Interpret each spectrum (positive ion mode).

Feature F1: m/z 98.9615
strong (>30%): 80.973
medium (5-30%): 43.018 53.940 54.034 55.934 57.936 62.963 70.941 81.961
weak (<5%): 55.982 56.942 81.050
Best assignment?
Likely inorganic or metal-containing ion.

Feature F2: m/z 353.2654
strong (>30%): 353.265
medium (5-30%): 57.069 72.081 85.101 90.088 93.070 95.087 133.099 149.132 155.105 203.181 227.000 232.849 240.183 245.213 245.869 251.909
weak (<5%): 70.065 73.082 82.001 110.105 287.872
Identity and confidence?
Small ions: 149.132 C11H17+, 93.070 C7H9+, 85.101 C6H13+, 72.081 C4H10N+, 70.065 C4H8N+, 57.069 C4H9+. Commonly read as 70.065 (proline immonium), though other structures fit. No formula scored well. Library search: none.

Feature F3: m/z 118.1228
strong (>30%): 44.050 [C2H6N+ loss of C4H10O] 58.065 [C3H8N+ loss of C3H8O] 59.073 72.081 [C4H10N+ loss of C2H6O]
medium (5-30%): 45.034 [C2H5O+ loss of C4H11N] 72.936 74.096 [C4H12N+ loss of C2H4O] 100.112 [C6H14N+ loss of H2O] 118.122 [C6H16NO+ (precursor)]
weak (<5%): 46.066 55.934 73.937
Best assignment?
Likely N,N-Diethylethanolamine, CCN(CC)CCO (C6H15NO, [M+H]+). Class: Organonitrogen compounds.
Structure candidates for C6H15NO [M+H]+, most likely first: 0.80 N,N-Diethylethanolamine, CCN(CC)CCO; 0.20 not listed

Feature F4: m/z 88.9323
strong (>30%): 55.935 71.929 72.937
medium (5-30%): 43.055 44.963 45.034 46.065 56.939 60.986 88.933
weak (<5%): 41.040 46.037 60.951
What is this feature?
Likely inorganic or metal-containing ion.

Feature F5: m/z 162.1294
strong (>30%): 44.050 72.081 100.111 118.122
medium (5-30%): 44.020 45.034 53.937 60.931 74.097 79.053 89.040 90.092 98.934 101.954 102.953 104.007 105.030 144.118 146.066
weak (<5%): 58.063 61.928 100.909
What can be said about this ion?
Small ions: 100.111 C6H14N+, 44.050 C2H6N+. No formula scored well. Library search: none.

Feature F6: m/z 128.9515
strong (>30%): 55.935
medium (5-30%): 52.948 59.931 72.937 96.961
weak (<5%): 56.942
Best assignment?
Likely inorganic or metal-containing ion.

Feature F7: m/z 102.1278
strong (>30%): 46.065 [C2H8N+ loss of C4H8] 57.069 [C4H9+ loss of C2H7N] 58.066 [C3H8N+ loss of C3H8] 73.937 74.097 [C4H12N+ loss of C2H4] 102.128 [C6H16N+ (precursor)]
medium (5-30%): 43.041 46.029 57.935 72.081 [C4H10N+ loss of C2H6] 72.937 74.059 84.938
weak (<5%): 43.052 83.930 85.942
Best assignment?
Likely Triethylamine, CCN(CC)CC (C6H15N, [M+H]+). Class: Organonitrogen compounds.
Structure candidates for C6H15N [M+H]+, most likely first: 0.78 Triethylamine, CCN(CC)CC; 0.22 not listed

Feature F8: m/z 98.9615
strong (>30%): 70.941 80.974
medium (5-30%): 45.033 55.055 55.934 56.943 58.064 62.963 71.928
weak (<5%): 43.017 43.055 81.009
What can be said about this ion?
Likely inorganic or metal-containing ion.

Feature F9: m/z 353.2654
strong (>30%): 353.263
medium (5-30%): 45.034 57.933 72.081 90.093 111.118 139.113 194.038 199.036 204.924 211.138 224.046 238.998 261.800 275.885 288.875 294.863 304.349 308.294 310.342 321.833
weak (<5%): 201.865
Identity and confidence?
Small ions: 72.081 C4H10N+, 45.034 C2H5O+. No formula scored well. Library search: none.

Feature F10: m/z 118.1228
strong (>30%): 44.050 [C2H6N+ loss of C4H10O] 58.065 [C3H8N+ loss of C3H8O] 59.073 72.081 [C4H10N+ loss of C2H6O]
medium (5-30%): 45.034 [C2H5O+ loss of C4H11N] 46.066 [C2H8N+ loss of C4H8O] 74.097 100.112 [C6H14N+ loss of H2O] 118.123 [C6H16NO+ (precursor)]
weak (<5%): 70.065 72.937 91.054
What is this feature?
Likely N,N-Diethylethanolamine, CCN(CC)CCO (C6H15NO, [M+H]+). Class: Organonitrogen compounds.
Structure candidates for C6H15NO [M+H]+, most likely first: 0.80 N,N-Diethylethanolamine, CCN(CC)CCO; 0.20 not listed

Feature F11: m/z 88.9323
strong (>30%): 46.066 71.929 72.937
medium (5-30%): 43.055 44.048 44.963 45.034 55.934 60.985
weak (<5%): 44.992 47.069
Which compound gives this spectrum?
Likely inorganic or metal-containing ion.

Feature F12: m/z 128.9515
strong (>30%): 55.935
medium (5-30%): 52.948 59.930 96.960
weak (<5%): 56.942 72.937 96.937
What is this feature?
Likely inorganic or metal-containing ion.

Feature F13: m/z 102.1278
strong (>30%): 58.066 [C3H8N+ loss of C3H8] 74.097 [C4H12N+ loss of C2H4] 102.128 [C6H16N+ (precursor)]
medium (5-30%): 41.039 [C3H5+ loss of C3H11N] 44.050 [C2H6N+ loss of C4H10] 46.029 46.065 [C2H8N+ loss of C4H8] 57.070 [C4H9+ loss of C2H7N] 57.935 60.044 72.937 73.936 73.951 74.060
weak (<5%): 55.955 56.935 72.080 [C4H10N+ loss of C2H6] 73.064 87.068
What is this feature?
Likely Triethylamine, CCN(CC)CC (C6H15N, [M+H]+). Class: Organonitrogen compounds.
Structure candidates for C6H15N [M+H]+, most likely first: 0.79 Triethylamine, CCN(CC)CC; 0.21 not listed

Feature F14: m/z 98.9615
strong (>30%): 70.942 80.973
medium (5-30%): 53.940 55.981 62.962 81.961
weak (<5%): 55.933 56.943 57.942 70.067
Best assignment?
Likely inorganic or metal-containing ion.

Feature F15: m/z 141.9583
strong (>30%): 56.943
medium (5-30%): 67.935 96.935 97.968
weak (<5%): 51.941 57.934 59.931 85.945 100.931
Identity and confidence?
Likely inorganic or metal-containing ion.

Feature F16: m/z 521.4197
strong (>30%): 69.071 [C5H9+] 347.293 [C23H39O2+ loss of C9H18O3] 521.418 [C32H57O5+ (precursor)]
medium (5-30%): 67.054 [C5H7+] 83.085 [C6H11+] 93.071 [C7H9+] 95.085 [C7H11+] 97.101 [C7H13+] 109.099 111.116 [C8H15+] 119.084 [C9H11+] 123.117 [C9H15+] 125.096 [C8H13O+] 139.110 [C9H15O+] 147.118 189.162 [C14H21+] 207.174 [C14H23O+] 279.231 [C18H31O2+] 329.283 [C23H37O+ loss of C9H20O4] 348.294 485.395 [C32H53O3+ loss of 2 H2O] 503.404
Best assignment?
Best ion formula, uncertain: C32H57O5+.

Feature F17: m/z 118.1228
strong (>30%): 44.050 [C2H6N+ loss of C4H10O] 58.066 [C3H8N+ loss of C3H8O] 59.073 72.081 [C4H10N+ loss of C2H6O]
medium (5-30%): 45.034 [C2H5O+ loss of C4H11N] 74.097 [C4H12N+ loss of C2H4O] 100.112 [C6H14N+ loss of H2O] 118.122 [C6H16NO+ (precursor)]
weak (<5%): 42.034 [C2H4N+ loss of C4H12O] 46.065 [C2H8N+ loss of C4H8O] 55.935 59.930 70.065 72.936 76.933
Best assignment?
Likely N,N-Diethylethanolamine, CCN(CC)CCO (C6H15NO, [M+H]+). Class: Organonitrogen compounds.
Structure candidates for C6H15NO [M+H]+, most likely first: 0.80 N,N-Diethylethanolamine, CCN(CC)CCO; 0.20 not listed

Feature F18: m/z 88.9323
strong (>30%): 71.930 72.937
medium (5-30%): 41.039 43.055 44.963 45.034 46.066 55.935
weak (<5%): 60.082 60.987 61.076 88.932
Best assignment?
Likely inorganic or metal-containing ion.

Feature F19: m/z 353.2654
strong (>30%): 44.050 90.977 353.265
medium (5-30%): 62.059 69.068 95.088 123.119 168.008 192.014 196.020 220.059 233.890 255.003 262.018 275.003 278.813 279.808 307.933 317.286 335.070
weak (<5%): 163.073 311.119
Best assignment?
Small ions: 62.059 C2H8NO+, 44.050 C2H6N+. No formula scored well. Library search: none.

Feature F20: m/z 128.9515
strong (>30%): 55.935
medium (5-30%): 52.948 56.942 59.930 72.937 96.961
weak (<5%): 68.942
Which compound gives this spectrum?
Likely inorganic or metal-containing ion.

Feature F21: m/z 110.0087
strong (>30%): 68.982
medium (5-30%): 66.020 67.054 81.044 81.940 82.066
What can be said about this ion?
Likely inorganic or metal-containing ion.

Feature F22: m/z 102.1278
strong (>30%): 46.066 58.066 [C3H8N+ loss of C3H8] 74.097 [C4H12N+ loss of C2H4] 102.127 [C6H16N+ (precursor)]
medium (5-30%): 41.039 [C3H5+ loss of C3H11N] 43.055 [C3H7+ loss of C3H9N] 44.050 [C2H6N+ loss of C4H10] 46.029 59.073 60.940 72.081 [C4H10N+ loss of C2H6] 72.937 73.937
weak (<5%): 55.055 67.934
What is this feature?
Likely Triethylamine, CCN(CC)CC (C6H15N, [M+H]+). Class: Organonitrogen compounds.
Structure candidates for C6H15N [M+H]+, most likely first: 0.79 Triethylamine, CCN(CC)CC; 0.21 not listed

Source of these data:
Organism: Homo sapiens
Mass spectrometer: 6545 Q-TOF LC/MS
Data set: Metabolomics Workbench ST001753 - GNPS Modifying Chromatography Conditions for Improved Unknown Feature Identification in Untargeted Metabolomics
